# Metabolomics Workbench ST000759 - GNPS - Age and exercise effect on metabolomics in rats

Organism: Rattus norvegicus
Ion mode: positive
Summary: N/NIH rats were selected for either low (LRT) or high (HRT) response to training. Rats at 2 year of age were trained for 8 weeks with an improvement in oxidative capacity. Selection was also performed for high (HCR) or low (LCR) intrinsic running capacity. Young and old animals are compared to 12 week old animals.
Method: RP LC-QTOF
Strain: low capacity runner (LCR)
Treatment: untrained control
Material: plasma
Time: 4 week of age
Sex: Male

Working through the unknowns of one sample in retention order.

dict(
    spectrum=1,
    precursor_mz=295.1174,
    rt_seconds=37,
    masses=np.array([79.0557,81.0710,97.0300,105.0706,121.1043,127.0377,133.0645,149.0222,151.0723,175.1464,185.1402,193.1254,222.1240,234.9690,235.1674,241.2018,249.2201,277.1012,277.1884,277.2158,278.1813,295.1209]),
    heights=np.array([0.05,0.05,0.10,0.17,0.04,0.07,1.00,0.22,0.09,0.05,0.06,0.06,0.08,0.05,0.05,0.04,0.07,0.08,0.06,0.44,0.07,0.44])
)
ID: Losses from the precursor: C6H10O5 to 133.0645. Small ions: 105.0706 C8H9+, 97.0300 C5H5O2+. No formula scored well. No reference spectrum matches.

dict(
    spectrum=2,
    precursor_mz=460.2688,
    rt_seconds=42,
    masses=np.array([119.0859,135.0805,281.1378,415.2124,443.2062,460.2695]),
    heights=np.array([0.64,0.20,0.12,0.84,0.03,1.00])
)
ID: Best ion formula, uncertain: C26H38NO6+. Estimated probability 0.59.
Annotated peaks: 460.2695 C26H38NO6+ (precursor); 415.2124 C24H31O6+; 281.1378 C15H21O5+; 135.0805 C9H11O+; 119.0859 C9H11+

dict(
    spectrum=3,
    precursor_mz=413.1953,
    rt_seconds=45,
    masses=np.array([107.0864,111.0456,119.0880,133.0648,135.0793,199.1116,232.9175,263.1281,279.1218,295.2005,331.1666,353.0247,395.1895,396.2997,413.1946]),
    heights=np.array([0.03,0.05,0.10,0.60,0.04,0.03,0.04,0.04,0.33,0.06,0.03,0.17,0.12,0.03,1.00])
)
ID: C24H29O6+; most likely C24H28O6 as [M+H]+. No structure assigned. Estimated probability 0.85.
Annotated peaks: 413.1946 C24H29O6+ (precursor); 395.1895 C24H27O5+; 279.1218 C15H19O5+; 263.1281 C15H19O4+; 199.1116 C14H15O+; 135.0793 C9H11O+; 133.0648 C9H9O+; 111.0456 C6H7O2+; 107.0864 C8H11+

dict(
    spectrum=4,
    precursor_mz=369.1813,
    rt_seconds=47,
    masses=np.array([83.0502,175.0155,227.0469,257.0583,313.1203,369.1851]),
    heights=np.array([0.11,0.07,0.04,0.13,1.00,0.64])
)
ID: Best ion formula, uncertain: C21H25N2O4+. Estimated probability 0.73.
Annotated peaks: 369.1851 C21H25N2O4+ (precursor); 313.1203 C17H17N2O4+; 257.0583 C13H9N2O4+; 227.0469 C12H7N2O3+; 83.0502 C5H7O+

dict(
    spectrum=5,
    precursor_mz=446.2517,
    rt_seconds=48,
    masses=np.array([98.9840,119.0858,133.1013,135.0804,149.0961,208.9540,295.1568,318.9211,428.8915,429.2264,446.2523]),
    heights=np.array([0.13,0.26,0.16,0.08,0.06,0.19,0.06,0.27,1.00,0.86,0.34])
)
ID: Losses from the precursor: NH3 to 429.2264. Small ions: 133.1013 C10H13+, 119.0858 C9H11+. No formula scored well. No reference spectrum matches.

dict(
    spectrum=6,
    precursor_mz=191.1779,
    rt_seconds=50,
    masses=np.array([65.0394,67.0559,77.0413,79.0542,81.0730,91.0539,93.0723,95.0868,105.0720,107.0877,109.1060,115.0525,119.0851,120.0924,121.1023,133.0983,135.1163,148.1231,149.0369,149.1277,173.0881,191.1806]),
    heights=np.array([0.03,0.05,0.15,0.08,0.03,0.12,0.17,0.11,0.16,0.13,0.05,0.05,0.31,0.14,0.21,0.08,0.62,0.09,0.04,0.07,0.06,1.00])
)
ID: Losses from the precursor: C4H8 to 135.1163. Candidate ion formulas, none certain: C14H23+ (score 0.51, explains 46%). If C14H23+: peaks explained: 135.1163 C10H15+, 121.1023 C9H13+, 119.0851 C9H11+, 95.0868 C7H11+, 91.0539 C7H7+, 79.0542 C6H7+, 65.0394 C5H5+. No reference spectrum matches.

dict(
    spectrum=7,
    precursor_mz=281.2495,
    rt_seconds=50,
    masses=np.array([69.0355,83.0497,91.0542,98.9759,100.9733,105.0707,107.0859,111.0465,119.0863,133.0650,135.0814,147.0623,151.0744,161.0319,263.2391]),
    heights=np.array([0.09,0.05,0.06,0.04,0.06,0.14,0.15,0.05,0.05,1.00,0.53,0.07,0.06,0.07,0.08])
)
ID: Best ion formula, uncertain: C18H33O2+. A better scan would help confirm this.

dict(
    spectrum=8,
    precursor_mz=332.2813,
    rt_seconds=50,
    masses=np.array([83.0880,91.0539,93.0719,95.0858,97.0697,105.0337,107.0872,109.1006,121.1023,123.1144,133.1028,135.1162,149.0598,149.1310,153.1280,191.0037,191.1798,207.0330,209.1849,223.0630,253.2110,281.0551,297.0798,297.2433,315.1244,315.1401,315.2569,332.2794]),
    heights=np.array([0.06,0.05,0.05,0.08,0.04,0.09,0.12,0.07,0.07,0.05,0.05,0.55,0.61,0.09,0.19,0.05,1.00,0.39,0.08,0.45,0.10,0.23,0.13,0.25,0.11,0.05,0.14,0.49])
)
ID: Reads as siloxane background ion. A better scan would help confirm this. Estimated probability 0.88.
